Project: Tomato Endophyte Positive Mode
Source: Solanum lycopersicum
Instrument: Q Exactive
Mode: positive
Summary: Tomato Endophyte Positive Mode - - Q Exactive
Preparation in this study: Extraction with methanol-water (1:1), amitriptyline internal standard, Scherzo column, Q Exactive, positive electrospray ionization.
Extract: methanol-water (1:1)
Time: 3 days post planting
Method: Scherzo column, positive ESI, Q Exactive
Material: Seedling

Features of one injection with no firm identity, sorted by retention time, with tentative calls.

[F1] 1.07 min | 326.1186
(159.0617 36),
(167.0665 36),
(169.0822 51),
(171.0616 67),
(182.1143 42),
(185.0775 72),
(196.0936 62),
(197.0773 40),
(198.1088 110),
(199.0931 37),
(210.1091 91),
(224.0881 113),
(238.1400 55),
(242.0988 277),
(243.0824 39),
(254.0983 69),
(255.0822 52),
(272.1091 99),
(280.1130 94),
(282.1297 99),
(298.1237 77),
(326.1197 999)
Mass differences fit CO to 298.1237, CO2 to 282.1297, CH2O2 to 280.1130, C5H7NO3 to 197.0773.

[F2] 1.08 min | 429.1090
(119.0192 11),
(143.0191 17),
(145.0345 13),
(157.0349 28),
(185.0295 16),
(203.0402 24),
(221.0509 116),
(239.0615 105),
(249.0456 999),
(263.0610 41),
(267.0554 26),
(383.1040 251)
Formula candidates: C19H22N2NaO6S+ (97% of fragment height). Mass differences fit CH2O2 to 383.1040, C6H12O6 to 249.0456.

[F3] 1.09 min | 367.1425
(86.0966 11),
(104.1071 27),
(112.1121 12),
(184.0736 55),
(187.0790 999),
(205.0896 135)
Formula candidates: C16H23N4O4S+ (100% of fragment height). Mass differences fit C6H10O5 to 205.0896, C6H12O6 to 187.0790.

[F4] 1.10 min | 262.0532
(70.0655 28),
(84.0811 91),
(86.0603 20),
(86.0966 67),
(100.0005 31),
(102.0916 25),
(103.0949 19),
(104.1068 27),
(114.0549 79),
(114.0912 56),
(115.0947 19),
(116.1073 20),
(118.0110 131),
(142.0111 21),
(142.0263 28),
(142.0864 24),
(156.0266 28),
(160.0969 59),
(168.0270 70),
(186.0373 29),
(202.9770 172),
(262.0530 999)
Mass differences fit C6H10O5 to 100.0005.

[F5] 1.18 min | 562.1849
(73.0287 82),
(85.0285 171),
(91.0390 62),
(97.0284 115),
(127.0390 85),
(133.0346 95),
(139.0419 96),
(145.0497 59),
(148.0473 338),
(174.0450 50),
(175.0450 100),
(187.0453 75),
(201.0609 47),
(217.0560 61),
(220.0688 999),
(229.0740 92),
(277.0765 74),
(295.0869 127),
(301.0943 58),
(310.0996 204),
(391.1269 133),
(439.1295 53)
Formula candidates: C26H32N3O9S+ (96% of fragment height). Small ions: 127.0390 C6H7O3+, 97.0284 C5H5O2+, 91.0390 C3H7O3+, 85.0285 C4H5O2+, 73.0287 C3H5O2+.

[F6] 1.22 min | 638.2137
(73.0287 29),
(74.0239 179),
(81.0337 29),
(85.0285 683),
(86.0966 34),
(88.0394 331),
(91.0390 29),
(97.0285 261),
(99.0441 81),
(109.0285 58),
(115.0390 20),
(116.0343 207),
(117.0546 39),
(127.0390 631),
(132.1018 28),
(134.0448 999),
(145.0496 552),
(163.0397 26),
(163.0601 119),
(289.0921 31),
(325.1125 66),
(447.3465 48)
Small ions: 127.0390 C6H7O3+, 116.0343 C4H6NO3+, 109.0285 C6H5O2+, 99.0441 C5H7O2+, 97.0285 C5H5O2+, 88.0394 C3H6NO2+, 85.0285 C4H5O2+, 74.0239 C2H4NO2+.

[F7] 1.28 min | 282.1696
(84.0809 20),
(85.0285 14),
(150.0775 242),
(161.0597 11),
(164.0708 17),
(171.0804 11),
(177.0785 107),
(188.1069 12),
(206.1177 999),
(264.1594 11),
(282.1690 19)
Ion C15H24NO4+, likely [M+H]+ of C15H23NO4; structure open.
Annotated peaks: m/z 282.1690 C15H24NO4+ (precursor); m/z 206.1177 C12H16NO2+ (loss of C3H8O2); m/z 177.0785 C10H11NO2+•

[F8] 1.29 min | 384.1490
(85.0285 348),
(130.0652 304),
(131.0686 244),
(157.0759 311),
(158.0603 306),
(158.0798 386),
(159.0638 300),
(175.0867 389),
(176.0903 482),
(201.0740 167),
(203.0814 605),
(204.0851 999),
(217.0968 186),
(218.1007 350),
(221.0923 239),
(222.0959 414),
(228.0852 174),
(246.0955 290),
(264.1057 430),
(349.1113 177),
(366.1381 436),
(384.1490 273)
Best ion formula, uncertain: C17H23N2O8+. The selected precursor is its M+1 isotope peak.

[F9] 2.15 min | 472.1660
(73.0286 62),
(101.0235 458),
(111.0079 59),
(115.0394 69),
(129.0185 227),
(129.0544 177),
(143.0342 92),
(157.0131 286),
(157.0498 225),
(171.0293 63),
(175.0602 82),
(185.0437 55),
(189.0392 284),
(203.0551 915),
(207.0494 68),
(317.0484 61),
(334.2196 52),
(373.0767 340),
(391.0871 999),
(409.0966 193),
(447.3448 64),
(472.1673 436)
Ion C17H30NO14+, likely [M+NH4]+ of C17H26O14; structure open.
Annotated peaks: m/z 472.1673 C17H30NO14+ (precursor); m/z 409.0966 C15H21O13+ (loss of C2H9NO); m/z 391.0871 C15H19O12+ (loss of C2H11NO2); m/z 373.0767 C15H17O11+ (loss of C2H13NO3); m/z 207.0494 C7H11O7+; m/z 203.0551 C8H11O6+; m/z 189.0392 C7H9O6+; m/z 185.0437 C8H9O5+; m/z 175.0602 C7H11O5+; m/z 171.0293 C7H7O5+; m/z 157.0498 C7H9O4+; m/z 157.0131 C6H5O5+; m/z 143.0342 C6H7O4+; m/z 129.0544 C6H9O3+; m/z 129.0185 C5H5O4+; m/z 115.0394 C5H7O3+; m/z 111.0079 C5H3O3+; m/z 101.0235 C4H5O3+; m/z 73.0286 C3H5O2+

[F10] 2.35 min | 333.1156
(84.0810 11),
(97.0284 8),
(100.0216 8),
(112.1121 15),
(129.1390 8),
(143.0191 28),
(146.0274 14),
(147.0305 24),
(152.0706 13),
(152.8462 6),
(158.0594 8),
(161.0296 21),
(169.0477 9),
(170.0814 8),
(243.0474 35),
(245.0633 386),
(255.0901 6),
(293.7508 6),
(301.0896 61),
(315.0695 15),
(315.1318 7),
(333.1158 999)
Ion C12H22NaO9+, likely [M+Na]+ of C12H22O9; structure open.
Annotated peaks: m/z 333.1158 C12H22NaO9+ (precursor); m/z 301.0896 C11H18NaO8+ (loss of CH4O); m/z 245.0633 C8H14NaO7+ (loss of C4H8O2); m/z 243.0474 C8H12NaO7+ (loss of C4H10O2); m/z 143.0191 C2H7O7+

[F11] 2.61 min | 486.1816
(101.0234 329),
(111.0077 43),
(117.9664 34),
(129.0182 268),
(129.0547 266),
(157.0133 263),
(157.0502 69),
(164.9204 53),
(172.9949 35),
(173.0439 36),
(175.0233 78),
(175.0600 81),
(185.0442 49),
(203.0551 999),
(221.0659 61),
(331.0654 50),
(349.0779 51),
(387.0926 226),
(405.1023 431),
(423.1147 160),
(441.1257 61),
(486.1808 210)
Ion C18H32NO14+, likely [M+NH4]+ of C18H28O14; structure open.
Annotated peaks: m/z 486.1808 C18H32NO14+ (precursor); m/z 441.1257 C16H25O14+ (loss of C2H7N); m/z 423.1147 C16H23O13+ (loss of C2H9NO); m/z 405.1023 C16H21O12+ (loss of C2H11NO2); m/z 387.0926 C16H19O11+ (loss of C2H13NO3); m/z 221.0659 C8H13O7+; m/z 203.0551 C8H11O6+; m/z 185.0442 C8H9O5+; m/z 175.0600 C7H11O5+; m/z 175.0233 C6H7O6+; m/z 157.0502 C7H9O4+; m/z 157.0133 C6H5O5+; m/z 129.0547 C6H9O3+; m/z 129.0182 C5H5O4+; m/z 111.0077 C5H3O3+; m/z 101.0234 C4H5O3+

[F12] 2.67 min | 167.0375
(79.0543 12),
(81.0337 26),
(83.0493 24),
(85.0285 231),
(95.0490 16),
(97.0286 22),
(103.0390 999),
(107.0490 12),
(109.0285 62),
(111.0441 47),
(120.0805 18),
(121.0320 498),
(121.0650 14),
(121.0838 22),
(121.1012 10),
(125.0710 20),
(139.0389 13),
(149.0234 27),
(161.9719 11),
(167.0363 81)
Formula candidates: C5H11O4S+ (59% of fragment height). If right, neutral C5H10O4S, [M+H]+. If C5H11O4S+: fragments: 121.0320 C4H9O2S+, 103.0390 C4H7O3+, 85.0285 C4H5O2+. Mass differences fit CH2O2 to 121.0320.

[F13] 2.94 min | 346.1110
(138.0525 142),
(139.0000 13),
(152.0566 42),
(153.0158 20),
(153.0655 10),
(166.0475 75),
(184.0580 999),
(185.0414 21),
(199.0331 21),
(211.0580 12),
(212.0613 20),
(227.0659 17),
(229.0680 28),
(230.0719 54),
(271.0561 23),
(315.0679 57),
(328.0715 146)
Formula candidates: C12H21NNaO9+ (67% of fragment height). Mass differences fit C6H10O5 to 184.0580.

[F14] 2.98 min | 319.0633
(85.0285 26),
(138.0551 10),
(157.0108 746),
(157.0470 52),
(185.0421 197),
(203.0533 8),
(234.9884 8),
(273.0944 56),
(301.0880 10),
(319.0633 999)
Formula candidates: C10H16NaO10+ (77% of fragment height). If right, neutral C10H16O10, [M+Na]+. If C10H16NaO10+: peaks explained: 185.0421 C6H10NaO5+, 157.0470 C5H10NaO4+, 157.0108 C4H6NaO5+. Mass differences fit C6H10O5 to 157.0108.

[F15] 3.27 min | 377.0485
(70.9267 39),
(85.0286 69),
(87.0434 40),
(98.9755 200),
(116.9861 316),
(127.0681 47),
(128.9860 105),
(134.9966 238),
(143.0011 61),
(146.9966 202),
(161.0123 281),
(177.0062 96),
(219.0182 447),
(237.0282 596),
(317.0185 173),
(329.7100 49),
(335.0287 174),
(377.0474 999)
Composition C12H18KO11+; not identified further. Another ion of the same compound would help confirm this. Some main peaks are unassigned, so the spectrum may be mixed.

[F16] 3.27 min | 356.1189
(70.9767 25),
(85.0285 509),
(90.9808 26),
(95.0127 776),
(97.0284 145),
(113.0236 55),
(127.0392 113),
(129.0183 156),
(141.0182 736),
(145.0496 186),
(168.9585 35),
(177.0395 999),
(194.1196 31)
[M+NH4]+ of C12H18O11; a weak lead is ascorbyl glucoside, O=C1OC(C(O)CO)C(O)=C1OC1OC(CO)C(O)C(O)C1O or something close to it.
Annotated peaks: m/z 177.0395 C6H9O6+; m/z 145.0496 C6H9O4+; m/z 141.0182 C6H5O4+; m/z 129.0183 C5H5O4+; m/z 127.0392 C6H7O3+; m/z 113.0236 C5H5O3+; m/z 97.0284 C5H5O2+; m/z 95.0127 C5H3O2+; m/z 85.0285 C4H5O2+
Possible structures for C12H18O11 [M+NH4]+ (probability): ascorbyl glucoside, O=C1OC(C(O)CO)C(O)=C1OC1OC(CO)C(O)C(O)C1O, p=68%; O=C1OC(C(O)CO)C(OC2OC(CO)C(O)C(O)C2O)C1=O, p=13%; other, p=19%

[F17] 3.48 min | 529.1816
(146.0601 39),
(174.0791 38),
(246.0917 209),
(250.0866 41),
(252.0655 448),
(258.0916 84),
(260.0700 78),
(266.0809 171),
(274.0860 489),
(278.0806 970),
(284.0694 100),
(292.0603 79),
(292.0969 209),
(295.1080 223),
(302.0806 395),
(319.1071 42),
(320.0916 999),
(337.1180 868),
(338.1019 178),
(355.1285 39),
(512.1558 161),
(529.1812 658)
Formula candidates: C26H29N2O10+ (100% of fragment height). If right, neutral C26H28N2O10, [M+H]+. If C26H29N2O10+: peaks explained: 512.1558 C26H26NO10+, 338.1019 C19H16NO5+, 337.1180 C19H17N2O4+, 320.0916 C19H14NO4+, 319.1071 C19H15N2O3+, 302.0806 C19H12NO3+, 295.1080 C17H15N2O3+, 292.0969 C18H14NO3+, 292.0603 C17H10NO4+, 284.0694 C19H10NO2+, 278.0806 C17H12NO3+, 274.0860 C18H12NO2+, 266.0809 C16H12NO3+, 260.0700 C17H10NO2+, 258.0916 C18H12NO+, 252.0655 C15H10NO3+, 250.0866 C16H12NO2+, 246.0917 C17H12NO+. Mass differences fit NH3 to 512.1558.

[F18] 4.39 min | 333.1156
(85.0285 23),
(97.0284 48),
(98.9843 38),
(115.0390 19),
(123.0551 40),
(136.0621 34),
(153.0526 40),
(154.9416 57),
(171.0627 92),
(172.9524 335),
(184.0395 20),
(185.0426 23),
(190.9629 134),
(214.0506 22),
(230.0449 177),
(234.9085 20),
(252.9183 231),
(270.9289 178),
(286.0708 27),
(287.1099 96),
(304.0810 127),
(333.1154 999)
Composition C12H22NaO9+; not identified further. This scan alone may not settle the call. Some main peaks are unassigned, so the spectrum may be mixed.

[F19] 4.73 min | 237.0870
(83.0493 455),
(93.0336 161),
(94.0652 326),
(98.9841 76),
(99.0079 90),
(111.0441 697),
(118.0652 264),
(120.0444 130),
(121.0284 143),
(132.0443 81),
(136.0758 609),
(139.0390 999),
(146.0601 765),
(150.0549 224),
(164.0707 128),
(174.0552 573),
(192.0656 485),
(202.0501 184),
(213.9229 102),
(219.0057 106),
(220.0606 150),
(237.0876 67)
[M+H]+ of C11H12N2O4, probably Formylkynurenine, NC(CC(=O)c1ccccc1NC=O)C(=O)O.
Annotated peaks: m/z 237.0876 C11H13N2O4+ (precursor); m/z 220.0606 C11H10NO4+ (loss of NH3); m/z 202.0501 C11H8NO3+ (loss of H2O + NH3); m/z 192.0656 C10H10NO3+ (loss of CH3NO); m/z 174.0552 C10H8NO2+ (loss of CH5NO2); m/z 164.0707 C9H10NO2+ (piece *CC(=O)c1ccccc1NC=O); m/z 150.0549 C8H8NO2+ (piece *C(=O)c1ccccc1NC=O); m/z 146.0601 C9H8NO+ (loss of C2H5NO3); m/z 139.0390 C7H7O3+ (loss of C4H6N2O); m/z 136.0758 C8H10NO+; m/z 132.0443 C8H6NO+; m/z 121.0284 C7H5O2+; m/z 120.0444 C7H6NO+ (piece *c1ccccc1NC=O); m/z 118.0652 C8H8N+; m/z 111.0441 C6H7O2+; m/z 99.0079 C4H3O3+; m/z 94.0652 C6H8N+; m/z 93.0336 C6H5O+; m/z 83.0493 C5H7O+
Possible structures for C11H12N2O4 [M+H]+ (probability): Formylkynurenine, NC(CC(=O)c1ccccc1NC=O)C(=O)O, p=87%; other, p=13%

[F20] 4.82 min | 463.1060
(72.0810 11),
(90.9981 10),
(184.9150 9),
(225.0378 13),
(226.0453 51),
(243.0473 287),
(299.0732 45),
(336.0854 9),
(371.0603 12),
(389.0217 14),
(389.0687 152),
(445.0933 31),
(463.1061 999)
Best ion formula, uncertain: C16H24NaO14+.
Annotated peaks: m/z 463.1061 C16H24NaO14+ (precursor); m/z 445.0933 C16H22NaO13+ (loss of H2O); m/z 389.0687 C13H18NaO12+ (loss of C3H6O2); m/z 299.0732 C11H16NaO8+; m/z 243.0473 C8H12NaO7+; m/z 225.0378 C8H10NaO6+

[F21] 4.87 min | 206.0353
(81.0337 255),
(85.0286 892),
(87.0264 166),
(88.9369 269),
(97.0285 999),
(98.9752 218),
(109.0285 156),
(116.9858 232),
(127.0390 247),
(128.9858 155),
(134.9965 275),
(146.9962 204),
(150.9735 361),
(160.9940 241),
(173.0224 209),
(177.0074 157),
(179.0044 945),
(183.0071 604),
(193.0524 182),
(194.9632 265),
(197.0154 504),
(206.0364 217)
Small ions: 127.0390 C6H7O3+.

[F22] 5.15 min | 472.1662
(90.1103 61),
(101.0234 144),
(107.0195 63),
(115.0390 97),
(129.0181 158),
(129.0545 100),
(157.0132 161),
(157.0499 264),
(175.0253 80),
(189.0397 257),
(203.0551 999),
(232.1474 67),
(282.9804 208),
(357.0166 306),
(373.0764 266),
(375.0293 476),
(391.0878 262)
Small ions: 129.0545 C6H9O3+, 115.0390 C5H7O3+, 101.0234 C4H5O3+.
